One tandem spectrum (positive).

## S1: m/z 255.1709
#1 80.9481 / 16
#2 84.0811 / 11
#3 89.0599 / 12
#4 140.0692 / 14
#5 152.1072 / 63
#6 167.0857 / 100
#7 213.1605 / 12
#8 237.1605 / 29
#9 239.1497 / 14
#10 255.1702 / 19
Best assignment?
Composition C13H23N2O3+; not identified further. This scan alone may not settle the call. Observed at 125 s.

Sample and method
Organism or sample type: Homo sapiens
Instrument: Q Exactive
Study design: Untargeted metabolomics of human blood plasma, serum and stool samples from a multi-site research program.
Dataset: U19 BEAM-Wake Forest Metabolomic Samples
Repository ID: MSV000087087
